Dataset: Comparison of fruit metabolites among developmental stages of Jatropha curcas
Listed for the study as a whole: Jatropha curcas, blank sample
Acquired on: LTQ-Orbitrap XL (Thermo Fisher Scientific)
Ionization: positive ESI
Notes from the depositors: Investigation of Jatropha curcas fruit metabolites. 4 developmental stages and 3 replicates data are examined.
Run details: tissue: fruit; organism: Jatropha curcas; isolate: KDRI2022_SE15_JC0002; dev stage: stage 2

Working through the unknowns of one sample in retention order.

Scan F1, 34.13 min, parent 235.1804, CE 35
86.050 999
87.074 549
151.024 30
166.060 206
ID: Tentative composition C14H23N2O+. Much of the strong signal is not assigned to this ion.

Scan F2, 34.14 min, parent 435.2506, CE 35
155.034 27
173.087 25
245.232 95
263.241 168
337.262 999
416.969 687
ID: Tentative composition C21H40O7P+. A better scan would help confirm this.

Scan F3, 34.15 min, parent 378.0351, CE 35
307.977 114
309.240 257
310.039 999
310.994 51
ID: Likely inorganic or metal-containing ion. A better scan would help confirm this.

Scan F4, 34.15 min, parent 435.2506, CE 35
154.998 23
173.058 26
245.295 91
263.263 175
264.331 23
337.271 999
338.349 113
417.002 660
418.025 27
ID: A weak lead: LPA 18:2, C21H39O7P, [M+H]+.
Peaks:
  m/z 337.271 C21H37O3+ (loss of H3PO4)

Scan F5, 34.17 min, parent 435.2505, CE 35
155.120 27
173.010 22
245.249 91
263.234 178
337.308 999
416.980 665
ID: Tentative composition C21H40O7P+. A better scan would help confirm this. Much of the strong signal is not assigned to this ion.

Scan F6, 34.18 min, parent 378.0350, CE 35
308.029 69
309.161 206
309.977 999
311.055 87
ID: Likely inorganic or metal-containing ion. A better scan would help confirm this.

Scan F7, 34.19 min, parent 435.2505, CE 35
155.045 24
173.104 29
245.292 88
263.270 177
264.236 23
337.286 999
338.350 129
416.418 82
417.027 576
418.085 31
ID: Tentative composition C21H40O7P+. A better scan would help confirm this. Much of the strong signal is not assigned to this ion.

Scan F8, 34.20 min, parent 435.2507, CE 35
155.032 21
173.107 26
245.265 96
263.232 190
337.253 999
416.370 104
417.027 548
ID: Likely the lipid LPA 18:2 (C21H39O7P, [M+H]+). A better scan would help confirm this.
Peaks:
  m/z 337.253 C17H38O4P+ (loss of C4H2O3)
